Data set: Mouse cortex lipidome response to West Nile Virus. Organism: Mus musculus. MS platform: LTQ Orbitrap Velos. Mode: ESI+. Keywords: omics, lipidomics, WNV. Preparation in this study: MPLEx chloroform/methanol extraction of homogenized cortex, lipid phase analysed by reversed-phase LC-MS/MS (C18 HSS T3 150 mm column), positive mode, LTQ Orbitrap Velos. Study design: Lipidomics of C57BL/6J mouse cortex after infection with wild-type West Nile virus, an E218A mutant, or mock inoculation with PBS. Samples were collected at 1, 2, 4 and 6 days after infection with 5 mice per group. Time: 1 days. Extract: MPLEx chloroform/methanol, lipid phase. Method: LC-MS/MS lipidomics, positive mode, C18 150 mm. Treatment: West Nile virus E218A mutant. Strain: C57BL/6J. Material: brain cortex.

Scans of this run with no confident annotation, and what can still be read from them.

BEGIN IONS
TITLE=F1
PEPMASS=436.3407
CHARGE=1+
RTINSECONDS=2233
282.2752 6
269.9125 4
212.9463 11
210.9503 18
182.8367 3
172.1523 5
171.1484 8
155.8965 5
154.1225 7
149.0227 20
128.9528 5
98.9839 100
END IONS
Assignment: Best ion formula, uncertain: C26H46NO4+. A better scan would help confirm this. Much of the strong signal is not assigned to this ion.

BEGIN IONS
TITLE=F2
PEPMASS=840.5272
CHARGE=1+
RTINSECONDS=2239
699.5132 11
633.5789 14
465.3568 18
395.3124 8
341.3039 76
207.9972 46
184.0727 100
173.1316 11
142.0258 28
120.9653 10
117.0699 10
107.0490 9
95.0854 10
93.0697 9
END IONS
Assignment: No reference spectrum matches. No formula scored well. Precursor loses C2H8NO4P to 699.5132. Low-mass fragments fit 173.1316 C13H17+, 117.0699 C9H9+, 107.0490 C7H7O+, 95.0854 C7H11+, 93.0697 C7H9+.

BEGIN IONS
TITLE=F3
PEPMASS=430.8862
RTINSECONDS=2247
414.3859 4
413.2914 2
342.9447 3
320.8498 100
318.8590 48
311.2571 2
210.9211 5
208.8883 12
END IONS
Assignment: Likely inorganic or metal-containing ion. A better scan would help confirm this.

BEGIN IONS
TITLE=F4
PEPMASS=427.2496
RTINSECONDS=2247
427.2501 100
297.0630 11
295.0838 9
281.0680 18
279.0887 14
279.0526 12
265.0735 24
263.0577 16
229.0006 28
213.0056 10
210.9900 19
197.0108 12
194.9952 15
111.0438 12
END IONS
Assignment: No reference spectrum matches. No formula scored well. Low-mass fragments fit 111.0438 C6H7O2+.

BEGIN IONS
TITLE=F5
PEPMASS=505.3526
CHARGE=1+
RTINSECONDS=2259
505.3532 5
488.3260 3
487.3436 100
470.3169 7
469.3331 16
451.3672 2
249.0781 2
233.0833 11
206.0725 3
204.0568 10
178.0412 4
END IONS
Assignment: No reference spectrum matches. Tentative formulas, best first: C30H50ClN2O2+, score 0.21. Precursor loses H2O to 487.3436, 2 H2O to 469.3331.

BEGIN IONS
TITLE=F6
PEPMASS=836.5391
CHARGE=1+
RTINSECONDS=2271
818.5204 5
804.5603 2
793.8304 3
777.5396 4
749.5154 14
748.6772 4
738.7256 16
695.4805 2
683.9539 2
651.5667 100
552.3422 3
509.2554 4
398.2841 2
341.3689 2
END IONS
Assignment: Best ion formula, uncertain: C46H79NO10P+. A better scan would help confirm this.
Peak assignments: 651.5667 = C44H75O3+ loss of C2H4NO7P

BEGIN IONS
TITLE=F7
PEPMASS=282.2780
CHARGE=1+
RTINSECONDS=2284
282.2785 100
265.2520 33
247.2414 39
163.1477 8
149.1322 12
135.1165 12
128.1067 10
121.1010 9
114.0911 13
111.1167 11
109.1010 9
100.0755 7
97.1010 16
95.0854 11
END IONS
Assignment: A weak lead: FA 18:1 amide, C18H35NO, [M+H]+.
Peak assignments: 95.0854 = C7H11+ loss of C11H25NO; 97.1010 = C7H13+ loss of C11H23NO; 100.0755 = C5H10NO+ loss of C13H26; 109.1010 = C8H13+ loss of C10H23NO; 111.1167 = C8H15+ loss of C10H21NO; 114.0911 = C6H12NO+ loss of C12H24; 121.1010 = C9H13+ loss of C9H23NO; 128.1067 = C7H14NO+ loss of C11H22; 135.1165 = C10H15+ loss of C8H21NO; 149.1322 = C11H17+ loss of C7H19NO; 247.2414 = C18H31+ loss of H2O + NH3; 265.2520 = C18H33O+ loss of NH3; 282.2785 = precursor

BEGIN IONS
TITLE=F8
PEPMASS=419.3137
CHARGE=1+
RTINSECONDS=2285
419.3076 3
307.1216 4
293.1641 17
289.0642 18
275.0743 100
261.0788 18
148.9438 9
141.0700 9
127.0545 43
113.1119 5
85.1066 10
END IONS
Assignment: Composition C26H43O4+; not identified further. A better scan would help confirm this. Much of the strong signal is not assigned to this ion.

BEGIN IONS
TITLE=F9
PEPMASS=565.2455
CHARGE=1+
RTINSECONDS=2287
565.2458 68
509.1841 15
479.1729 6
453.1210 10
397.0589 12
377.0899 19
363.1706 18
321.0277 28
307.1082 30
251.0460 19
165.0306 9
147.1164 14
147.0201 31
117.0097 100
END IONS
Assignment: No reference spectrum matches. Tentative formulas, best first: C29H43O7P2+, score 0.14. Precursor loses C4H8 to 509.1841. Low-mass fragments fit 147.1164 C11H15+.

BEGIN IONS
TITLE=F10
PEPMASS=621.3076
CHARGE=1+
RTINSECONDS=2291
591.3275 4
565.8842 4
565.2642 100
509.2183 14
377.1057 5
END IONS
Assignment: Composition C33H51O7P2+; not identified further. A better scan would help confirm this.

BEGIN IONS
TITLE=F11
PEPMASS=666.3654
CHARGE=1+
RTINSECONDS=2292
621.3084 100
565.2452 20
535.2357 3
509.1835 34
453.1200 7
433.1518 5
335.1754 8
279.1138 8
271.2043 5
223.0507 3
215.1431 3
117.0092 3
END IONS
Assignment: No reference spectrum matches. Tentative formulas, best first: C35H58NO7P2+, score 0.21. Precursor loses C2H7N to 621.3084.

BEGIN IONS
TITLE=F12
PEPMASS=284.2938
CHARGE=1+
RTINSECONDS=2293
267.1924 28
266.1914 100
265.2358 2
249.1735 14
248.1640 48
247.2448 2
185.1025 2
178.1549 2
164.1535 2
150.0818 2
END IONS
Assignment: Best ion formula, uncertain: C18H38NO+. A better scan would help confirm this. Much of the strong signal is not assigned to this ion.

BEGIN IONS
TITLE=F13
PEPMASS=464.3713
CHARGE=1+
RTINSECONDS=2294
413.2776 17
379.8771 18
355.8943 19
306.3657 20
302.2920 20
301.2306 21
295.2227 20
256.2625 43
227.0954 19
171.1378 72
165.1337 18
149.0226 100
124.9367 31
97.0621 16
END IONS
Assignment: Composition C28H50NO4+; not identified further.

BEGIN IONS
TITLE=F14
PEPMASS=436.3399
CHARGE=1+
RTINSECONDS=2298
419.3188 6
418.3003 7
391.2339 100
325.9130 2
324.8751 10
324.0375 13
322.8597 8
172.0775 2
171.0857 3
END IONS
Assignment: Best ion formula, uncertain: C26H46NO4+. A better scan would help confirm this. Much of the strong signal is not assigned to this ion.

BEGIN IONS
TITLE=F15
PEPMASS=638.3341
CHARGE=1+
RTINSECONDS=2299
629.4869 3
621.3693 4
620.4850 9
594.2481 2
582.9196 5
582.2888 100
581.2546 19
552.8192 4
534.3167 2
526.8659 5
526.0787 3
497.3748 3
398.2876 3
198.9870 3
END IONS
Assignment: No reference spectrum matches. Tentative formulas, best first: C29H52NO14+, score 0.12.
